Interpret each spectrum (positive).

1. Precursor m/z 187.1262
81.0713;0.09
83.0869;0.19
88.0220;1.00 C3H6NS+ (C6H13N lost)
95.0867;0.05 C7H11+ (C2H8N2S lost)
97.0660;0.04
98.1055;0.04
101.8587;0.04
141.0918;0.04
145.1028;0.04
150.0190;0.04
187.1264;0.53 C9H19N2S+ (precursor)
ID: [M+H]+ of C9H18N2S; best candidate, uncertain: 3-cyclohexyl-1,1-dimethylthiourea, CN(C)C(=S)NC1CCCCC1. (p = 0.65). Retention 0.5 min.
Structure candidates for C9H18N2S [M+H]+, most likely first: 3-cyclohexyl-1,1-dimethylthiourea, CN(C)C(=S)NC1CCCCC1: 0.65; other: 0.35

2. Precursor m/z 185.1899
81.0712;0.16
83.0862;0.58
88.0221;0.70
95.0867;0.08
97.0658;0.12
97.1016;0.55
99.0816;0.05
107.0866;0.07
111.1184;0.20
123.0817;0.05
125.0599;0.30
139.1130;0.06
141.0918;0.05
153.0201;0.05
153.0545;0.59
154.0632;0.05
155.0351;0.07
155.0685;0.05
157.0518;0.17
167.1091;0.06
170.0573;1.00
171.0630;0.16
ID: Ion C12H25O+, likely [M+H]+ of C12H24O; structure open. Much of the strong signal is not assigned to this ion. Retention 0.5 min.

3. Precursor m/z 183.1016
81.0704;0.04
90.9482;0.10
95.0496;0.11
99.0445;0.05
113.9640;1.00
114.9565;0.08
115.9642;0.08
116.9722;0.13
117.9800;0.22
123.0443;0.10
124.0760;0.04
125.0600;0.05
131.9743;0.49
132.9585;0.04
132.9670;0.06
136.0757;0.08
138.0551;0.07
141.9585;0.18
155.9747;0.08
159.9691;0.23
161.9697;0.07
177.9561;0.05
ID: Reads as inorganic or metal-containing ion. (p = 0.80). Retention 0.5 min.

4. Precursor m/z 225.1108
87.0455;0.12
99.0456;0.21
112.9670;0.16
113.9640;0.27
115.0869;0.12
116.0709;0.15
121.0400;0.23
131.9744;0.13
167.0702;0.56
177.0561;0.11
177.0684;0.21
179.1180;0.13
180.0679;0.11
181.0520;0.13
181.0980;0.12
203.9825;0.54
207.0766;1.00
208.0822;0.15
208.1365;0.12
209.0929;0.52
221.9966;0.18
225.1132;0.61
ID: Ion formula probably C12H17O4+. This scan alone may not settle the call. Much of the strong signal is not assigned to this ion. Retention 0.6 min.

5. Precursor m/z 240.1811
89.0603;0.50 C4H9O2+ (C6H17NO3 lost)
90.0636;0.03
95.0498;0.02
99.0445;0.02
107.0707;0.06 C4H11O3+ from *OCCOCCO
109.0653;0.01
113.9642;0.02
123.0443;0.02
133.0860;0.31
134.0893;0.02
136.0757;0.02
139.0502;0.02
139.0755;0.02
151.0966;0.05 C6H15O4+ from *OCCOCCOCCO
173.0119;0.02
177.1125;0.06 C8H17O4+ (C2H9NO lost)
191.0232;0.01
195.1228;1.00 C8H19O5+ (C2H7N lost)
196.1259;0.12
221.0921;0.01
223.0710;0.01
240.1805;0.01 C10H26NO5+ (precursor)
ID: [M+NH4]+ of C10H22O5, probably 3,6,9,12-Tetraoxatetradecan-1-ol, CCOCCOCCOCCOCCO. Class: Organooxygen compounds. (p = 0.72). Retention 0.6 min.
Structure candidates for C10H22O5 [M+NH4]+, most likely first: 3,6,9,12-Tetraoxatetradecan-1-ol, CCOCCOCCOCCOCCO: 0.72; other: 0.28

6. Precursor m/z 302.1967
84.0814;0.10 C5H10N+
85.0653;0.05 C5H9O+
86.0979;0.14
99.0445;0.06 C5H7O2+
116.0709;0.33 C5H10NO2+ (C10H18O3 lost)
123.0442;0.06 C7H7O2+ (C8H21NO3 lost)
128.0709;0.06 C6H10NO2+ (C9H18O3 lost)
143.1198;0.06
145.0496;0.17 C6H9O4+ (C9H19NO lost)
151.0391;0.11 C8H7O3+ (C7H21NO2 lost)
157.1358;0.06
162.0761;0.20 C6H12NO4+ (C9H16O lost)
189.0070;0.23
200.1279;0.21 C10H18NO3+ (C5H10O2 lost)
202.1073;0.70 C9H16NO4+ (C6H12O lost)
203.1122;0.09
207.0177;0.11
240.1632;0.10
243.0631;0.05
279.0170;0.08
285.1859;0.05
302.1960;1.00 C15H28NO5+ (precursor)
ID: [M+H]+ of C15H27NO5; best candidate, uncertain: CC1(C)CC(OC(=O)CCC(=O)O)CC(C)(C)N1CCO. This scan alone may not settle the call. (p = 0.62). Retention 0.6 min.
Structure candidates for C15H27NO5 [M+H]+, most likely first: CC1(C)CC(OC(=O)CCC(=O)O)CC(C)(C)N1CCO: 0.62; other: 0.38

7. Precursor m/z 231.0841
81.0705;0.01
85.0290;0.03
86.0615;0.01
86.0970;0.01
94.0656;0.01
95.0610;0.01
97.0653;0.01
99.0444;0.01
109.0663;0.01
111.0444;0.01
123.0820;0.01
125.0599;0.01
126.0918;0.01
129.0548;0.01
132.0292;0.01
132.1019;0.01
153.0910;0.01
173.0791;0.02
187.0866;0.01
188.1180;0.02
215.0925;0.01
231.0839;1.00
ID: Low-mass fragments fit 126.0918 C7H12NO+, 95.0610 C5H7N2+, 94.0656 C6H8N+, 81.0705 C6H9+. Retention 0.6 min.

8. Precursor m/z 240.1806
89.0602;0.46 C4H9O2+ (C6H17NO3 lost)
90.0635;0.02
107.0706;0.05 C4H11O3+ from *OCCOCCO
133.0860;0.28
134.0888;0.02
151.0964;0.05 C6H15O4+ from *OCCOCCOCCO
161.1074;0.01
177.1122;0.07 C8H17O4+ (C2H9NO lost)
195.1227;1.00 C8H19O5+ (C2H7N lost)
196.1260;0.11
240.1806;0.02 C10H26NO5+ (precursor)
ID: [M+NH4]+ of C10H22O5, probably 3,6,9,12-Tetraoxatetradecan-1-ol, CCOCCOCCOCCOCCO. Class: Organooxygen compounds. (p = 0.73). Retention 0.6 min.
Structure candidates for C10H22O5 [M+NH4]+, most likely first: 3,6,9,12-Tetraoxatetradecan-1-ol, CCOCCOCCOCCOCCO: 0.73; other: 0.27

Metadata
Organism: Homo sapiens
Acquired on: Q Exactive
Preparation in this study: Swab extracts analysed by LC-MS/MS on a Q Exactive.
Study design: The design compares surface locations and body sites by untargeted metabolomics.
This injection: material: skin swab
Study: MS Human habitat Group 3
Keywords: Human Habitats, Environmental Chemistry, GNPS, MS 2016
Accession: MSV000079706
